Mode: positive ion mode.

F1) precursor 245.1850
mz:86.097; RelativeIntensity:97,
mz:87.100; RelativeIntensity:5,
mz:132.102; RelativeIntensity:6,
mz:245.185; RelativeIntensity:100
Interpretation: Fragment formulas: 132.102 C6H14NO2+, 86.097 C5H12N+. Tentatively H-Leu-Ile-OH, CCC(C)C(NC(=O)C(N)CC(C)C)C(=O)O or a related isomer (C12H24N2O3, [M+H]+). Class: Carboxylic acids and derivatives. (p = 0.52). Observed at 2.2 min.
Possible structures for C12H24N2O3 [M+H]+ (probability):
- Isoleucylisoleucine, CCC(C)C(N)C(=O)NC(C(=O)O)C(C)CC (0.06)
- Leucylleucine, CC(C)CC(N)C(=O)NC(CC(C)C)C(=O)O (0.05)
- H-Leu-Ile-OH, CCC(C)C(NC(=O)C(N)CC(C)C)C(=O)O (0.05)
- H-Ile-Leu-OH, CCC(C)C(N)C(=O)NC(CC(C)C)C(=O)O (0.04)
- something else (0.80)

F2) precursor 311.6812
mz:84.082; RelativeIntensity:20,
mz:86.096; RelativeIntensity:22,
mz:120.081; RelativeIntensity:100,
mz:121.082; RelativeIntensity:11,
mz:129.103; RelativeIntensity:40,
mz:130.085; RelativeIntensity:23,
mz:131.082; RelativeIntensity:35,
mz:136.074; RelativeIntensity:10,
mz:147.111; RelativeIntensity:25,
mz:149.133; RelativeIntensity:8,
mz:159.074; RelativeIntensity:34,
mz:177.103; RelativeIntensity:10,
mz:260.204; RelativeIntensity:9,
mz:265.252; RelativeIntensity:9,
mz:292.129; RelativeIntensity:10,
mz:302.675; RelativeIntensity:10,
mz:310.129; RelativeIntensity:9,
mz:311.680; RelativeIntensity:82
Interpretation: Small ions: 86.096 C5H12N+, 84.082 C5H10N+. Observed at 2.2 min.

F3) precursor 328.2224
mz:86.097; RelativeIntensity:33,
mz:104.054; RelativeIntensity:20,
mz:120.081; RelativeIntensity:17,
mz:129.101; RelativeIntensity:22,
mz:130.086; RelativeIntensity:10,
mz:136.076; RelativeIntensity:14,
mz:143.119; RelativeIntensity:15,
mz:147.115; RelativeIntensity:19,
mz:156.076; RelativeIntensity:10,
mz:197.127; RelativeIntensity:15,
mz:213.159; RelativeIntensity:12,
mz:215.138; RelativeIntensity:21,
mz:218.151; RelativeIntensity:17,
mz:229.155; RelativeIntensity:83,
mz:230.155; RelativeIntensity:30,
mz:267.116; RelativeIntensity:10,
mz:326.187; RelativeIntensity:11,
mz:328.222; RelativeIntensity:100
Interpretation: Fragment formulas: 230.155 C15H20NO+, 229.155 C11H21N2O3+, 215.138 C10H19N2O3+, 197.127 C10H17N2O2+, 120.081 C8H10N+, 86.097 C5H12N+. Likely formula C16H29N3O4 ([M+H]+, ion C16H30N3O4+). (p = 0.83). Observed at 2.3 min.
Possible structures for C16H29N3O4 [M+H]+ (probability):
- Diprotin B, CC(C)CC(NC(=O)C1CCCN1C(=O)C(N)C(C)C)C(=O)O (0.11)
- CCC(C)C(NC(=O)C1CCCN1C(=O)C(N)C(C)C)C(=O)O (0.09)
- CC=C(NC(=O)C(N)C(C)CC)C(=O)NC(C(=O)O)C(C)CC (in silico) (0.04)
- something else (0.76)

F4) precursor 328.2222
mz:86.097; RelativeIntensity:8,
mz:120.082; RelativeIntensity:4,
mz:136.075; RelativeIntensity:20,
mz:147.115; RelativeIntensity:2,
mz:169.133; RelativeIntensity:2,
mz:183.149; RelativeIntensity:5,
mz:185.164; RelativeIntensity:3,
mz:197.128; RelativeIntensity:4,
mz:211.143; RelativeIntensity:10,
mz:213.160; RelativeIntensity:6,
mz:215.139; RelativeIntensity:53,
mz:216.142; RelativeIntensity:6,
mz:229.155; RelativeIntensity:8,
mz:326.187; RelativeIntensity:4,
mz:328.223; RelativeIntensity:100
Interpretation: Assigned ions: 215.139 C10H19N2O3+, 136.075 C8H10NO+. Tentatively Ile-Pro-Val, CCC(C)C(N)C(=O)N1CCCC1C(=O)NC(C(=O)O)C(C)C or a related isomer (C16H29N3O4, [M+H]+). (p = 0.51). Observed at 2.4 min.
Possible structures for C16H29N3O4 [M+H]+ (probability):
- Ile-Pro-Val, CCC(C)C(N)C(=O)N1CCCC1C(=O)NC(C(=O)O)C(C)C (0.14)
- Leu-Pro-Val, CC(C)CC(N)C(=O)N1CCCC1C(=O)NC(C(=O)O)C(C)C (0.06)
- Leu-Val-Pro, CC(C)CC(N)C(=O)NC(C(=O)N1CCCC1C(=O)O)C(C)C (0.03)
- something else (0.77)

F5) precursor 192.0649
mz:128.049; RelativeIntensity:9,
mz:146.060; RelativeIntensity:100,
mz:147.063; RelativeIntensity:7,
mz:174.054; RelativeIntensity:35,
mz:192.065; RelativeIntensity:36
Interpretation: Fragments: 174.054 C10H8NO2+, 146.060 C9H8NO+, 128.049 C9H6N+. [M+H]+ of C10H9NO3, probably (2-oxo-2,3-dihydro-1H-indol-3-yl)acetic acid, O=C(O)CC1C(O)=Nc2ccccc21. Class: Indoles and derivatives. (p = 0.78). Observed at 2.4 min.
Possible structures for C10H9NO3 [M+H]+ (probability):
- (2-oxo-2,3-dihydro-1H-indol-3-yl)acetic acid, O=C(O)CC1C(O)=Nc2ccccc21 (0.78)
- 4-hydroxy-1,2-dihydroquinoline-2-carboxylic acid, O=C(O)C1C=C(O)c2ccccc2N1 (0.03)
- something else (0.19)

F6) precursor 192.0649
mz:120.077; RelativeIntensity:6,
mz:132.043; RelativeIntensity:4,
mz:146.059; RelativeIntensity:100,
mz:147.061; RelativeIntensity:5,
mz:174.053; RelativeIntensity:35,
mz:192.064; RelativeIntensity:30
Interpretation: Likely formula C10H9NO3 ([M+H]+, ion C10H10NO3+). A better scan would help confirm this. (p = 0.93). Observed at 2.5 min.
Possible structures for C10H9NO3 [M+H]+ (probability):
- (2-oxo-2,3-dihydro-1H-indol-3-yl)acetic acid, O=C(O)CC1C(O)=Nc2ccccc21 (0.35)
- something else (0.65)

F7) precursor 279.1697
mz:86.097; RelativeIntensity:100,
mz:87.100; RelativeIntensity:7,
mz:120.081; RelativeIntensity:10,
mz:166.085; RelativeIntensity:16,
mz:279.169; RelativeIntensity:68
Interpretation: Main product ions: 166.085 C9H12NO2+, 120.081 C8H10N+, 86.097 C5H12N+. Tentatively H-Leu-Phe-OH, CC(C)CC(N)C(=O)NC(Cc1ccccc1)C(=O)O or a related isomer (C15H22N2O3, [M+H]+). Class: Carboxylic acids and derivatives. (p = 0.51). Observed at 2.5 min.
Possible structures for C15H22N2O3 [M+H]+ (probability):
- H-Leu-Phe-OH, CC(C)CC(N)C(=O)NC(Cc1ccccc1)C(=O)O (0.51)
- H-Ile-Phe, CCC(C)C(N)C(=O)NC(Cc1ccccc1)C(=O)O (0.06)
- something else (0.43)

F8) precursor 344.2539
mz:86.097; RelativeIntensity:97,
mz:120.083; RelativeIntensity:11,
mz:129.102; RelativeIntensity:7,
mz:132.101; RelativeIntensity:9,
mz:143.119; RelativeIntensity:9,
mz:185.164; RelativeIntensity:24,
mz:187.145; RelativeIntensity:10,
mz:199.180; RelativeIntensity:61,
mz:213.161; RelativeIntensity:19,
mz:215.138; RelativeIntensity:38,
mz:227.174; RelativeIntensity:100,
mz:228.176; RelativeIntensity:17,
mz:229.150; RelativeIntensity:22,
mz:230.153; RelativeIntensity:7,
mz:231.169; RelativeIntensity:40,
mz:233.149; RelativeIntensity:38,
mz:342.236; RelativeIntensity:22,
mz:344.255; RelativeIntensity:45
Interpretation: Tentatively Leu-Ile-Val, CCC(C)C(NC(=O)C(N)CC(C)C)C(=O)NC(C(=O)O)C(C)C or a related isomer (C17H33N3O4, [M+H]+). (p = 0.51). Observed at 2.7 min.

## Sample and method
Source: Mus musculus
Mass spectrometer: maXis
Preparation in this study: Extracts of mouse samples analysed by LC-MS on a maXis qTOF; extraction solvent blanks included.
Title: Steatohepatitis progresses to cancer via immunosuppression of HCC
Tags: HCC, NAFLD, NASH
